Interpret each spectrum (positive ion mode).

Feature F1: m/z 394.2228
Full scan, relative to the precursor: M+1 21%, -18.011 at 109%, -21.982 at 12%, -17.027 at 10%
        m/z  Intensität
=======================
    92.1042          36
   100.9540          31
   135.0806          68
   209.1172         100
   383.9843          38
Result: Composition C21H32NO6+; not identified further. A better scan would help confirm this. tR 0.1 min. Energy setting: 30.

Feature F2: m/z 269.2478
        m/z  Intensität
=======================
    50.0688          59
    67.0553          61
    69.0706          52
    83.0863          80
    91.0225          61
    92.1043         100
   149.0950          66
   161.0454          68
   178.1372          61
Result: Composition C17H33O2+; not identified further. A better scan would help confirm this. Much of the strong signal is not assigned to this ion. The spectrum may be mixed. tR 0.1 min. Energy setting: 30.

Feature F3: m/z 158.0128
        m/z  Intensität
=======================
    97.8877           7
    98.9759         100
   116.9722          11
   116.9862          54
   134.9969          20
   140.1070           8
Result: Reads as inorganic or metal-containing ion. The spectrum may be mixed. tR 0.1 min. Energy setting: 30.

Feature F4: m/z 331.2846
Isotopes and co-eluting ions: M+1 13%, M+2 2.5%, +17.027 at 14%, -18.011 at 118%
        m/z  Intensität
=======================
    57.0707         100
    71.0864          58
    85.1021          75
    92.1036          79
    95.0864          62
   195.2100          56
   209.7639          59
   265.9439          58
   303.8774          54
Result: Composition C19H39O4+; not identified further. tR 0.0 min. Energy setting: 30.

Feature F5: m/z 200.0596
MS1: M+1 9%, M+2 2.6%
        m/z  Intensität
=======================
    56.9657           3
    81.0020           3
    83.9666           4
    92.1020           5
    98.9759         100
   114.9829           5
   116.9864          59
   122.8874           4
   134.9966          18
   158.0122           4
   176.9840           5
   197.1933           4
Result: Likely calcium adduct ion: CaC8H13N2Na+. tR 0.0 min. Energy setting: 30.

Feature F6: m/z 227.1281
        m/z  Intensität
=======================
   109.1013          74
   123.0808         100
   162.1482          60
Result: Tentative composition C12H19O4+. The spectrum may be mixed. tR 0.1 min. Energy setting: 30.
Fragment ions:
  123.0808 C8H11O+
  109.1013 C8H13+

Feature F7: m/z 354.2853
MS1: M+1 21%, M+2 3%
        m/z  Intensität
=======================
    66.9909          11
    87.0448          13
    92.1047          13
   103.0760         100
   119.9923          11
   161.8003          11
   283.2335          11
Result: Tentative composition C17H40NO6+. A better scan would help confirm this. tR 0.0 min. Energy setting: 30.
Fragment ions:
  103.0760 C5H11O2+
  87.0448 C4H7O2+
Possible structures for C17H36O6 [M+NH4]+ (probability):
  CCCCCCOCCOCCOCCOCCOCCOC, p=14%
  not listed, p=86%

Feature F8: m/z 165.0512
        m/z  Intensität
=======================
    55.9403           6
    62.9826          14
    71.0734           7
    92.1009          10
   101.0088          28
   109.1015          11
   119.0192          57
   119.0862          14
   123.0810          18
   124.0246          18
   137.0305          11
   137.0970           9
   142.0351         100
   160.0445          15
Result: Likely magnesium adduct ion: MgC6H9N2O2+. The spectrum may be mixed. tR 0.0 min. Energy setting: 30.

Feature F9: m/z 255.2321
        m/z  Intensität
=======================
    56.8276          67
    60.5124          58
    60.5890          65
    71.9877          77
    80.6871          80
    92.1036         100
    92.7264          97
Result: Composition C16H31O2+; not identified further. A better scan would help confirm this. Much of the strong signal is not assigned to this ion. The spectrum may be mixed. tR 0.1 min. Energy setting: 30.

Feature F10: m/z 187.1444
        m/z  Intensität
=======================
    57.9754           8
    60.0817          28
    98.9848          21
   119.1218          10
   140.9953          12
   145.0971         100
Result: Tentative composition C9H19N2O2+. A better scan would help confirm this. The spectrum may be mixed. tR 0.1 min. Energy setting: 30.
Fragment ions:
  145.0971 C6H13N2O2+
  60.0817 C3H10N+

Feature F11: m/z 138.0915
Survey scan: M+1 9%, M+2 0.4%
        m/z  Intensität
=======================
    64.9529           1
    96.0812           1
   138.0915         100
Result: Composition C8H12NO+; not identified further. A better scan would help confirm this. tR 0.0 min. Energy setting: 30.
Fragment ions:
  138.0915 precursor
  96.0812 C6H10N+
Possible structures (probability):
  2-Acetyl-1-ethylpyrrole, CCn1cccc1C(C)=O as [M+H]+, p=7%
  1-(2-hydroxy-1-methyl-3,4-dihydro-2H-pyridin-5-yl)ethanone, CC(=O)C1=CN(C)C(O)CC1 as [M+H-H2O]+, p=3%
  not listed, p=90%

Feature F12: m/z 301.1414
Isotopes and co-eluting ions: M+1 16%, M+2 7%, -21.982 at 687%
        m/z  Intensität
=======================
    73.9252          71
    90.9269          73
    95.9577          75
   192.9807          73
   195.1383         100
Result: Tentative composition C16H22NaO4+. Much of the strong signal is not assigned to this ion. tR 0.1 min. Energy setting: 30.

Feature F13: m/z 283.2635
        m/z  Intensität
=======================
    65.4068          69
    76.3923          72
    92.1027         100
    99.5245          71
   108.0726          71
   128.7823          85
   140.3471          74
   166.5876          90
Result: Composition C18H35O2+; not identified further. A better scan would help confirm this. Much of the strong signal is not assigned to this ion. The spectrum may be mixed. tR 0.1 min. Energy setting: 30.

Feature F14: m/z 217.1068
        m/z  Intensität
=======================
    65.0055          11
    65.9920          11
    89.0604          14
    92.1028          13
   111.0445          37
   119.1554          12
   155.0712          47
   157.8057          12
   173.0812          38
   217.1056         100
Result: Small ions: 155.0712 C8H11O3+, 111.0445 C6H7O2+, 89.0604 C4H9O2+. The spectrum may be mixed. tR 0.1 min. Energy setting: 30.

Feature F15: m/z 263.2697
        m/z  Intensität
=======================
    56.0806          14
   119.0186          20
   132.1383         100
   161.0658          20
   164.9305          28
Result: Tentative composition C14H35N2O2+. A better scan would help confirm this. The spectrum may be mixed. tR 0.1 min. Energy setting: 30.
Fragment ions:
  132.1383 C7H18NO+

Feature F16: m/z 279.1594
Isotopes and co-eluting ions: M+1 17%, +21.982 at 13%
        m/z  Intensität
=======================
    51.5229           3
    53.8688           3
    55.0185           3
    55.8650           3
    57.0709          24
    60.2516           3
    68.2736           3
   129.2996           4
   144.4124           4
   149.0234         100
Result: [M+H]+ of C16H22O4; a weak lead is Dibutyl phthalate, CCCCOC(=O)c1ccccc1C(=O)OCCCC or something close to it. tR 0.0 min. Energy setting: 30.
Fragment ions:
  149.0234 C8H5O3+
  57.0709 C4H9+
Possible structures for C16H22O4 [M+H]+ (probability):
  Dibutyl phthalate, CCCCOC(=O)c1ccccc1C(=O)OCCCC, p=41%
  Diisobutyl phthalate, CC(C)COC(=O)c1ccccc1C(=O)OCC(C)C, p=10%
  MEHP, CCCCC(CC)COC(=O)c1ccccc1C(=O)O, p=7%
  Octyl hydrogen phthalate, CCCCCCCCOC(=O)c1ccccc1C(=O)O, p=5%
  not listed, p=37%

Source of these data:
Organism: Homo sapiens
Acquired on: Thermo Q Exactive Orbitrap
Sample metadata: strain: A375; material: melanoma cells; extract: methanol; method: positive ion mode, C18 reversed phase; chromatography: Reversed phase; Phenomenex Kinetex C18 (30 x 2.1mm,1.7 um)
Study: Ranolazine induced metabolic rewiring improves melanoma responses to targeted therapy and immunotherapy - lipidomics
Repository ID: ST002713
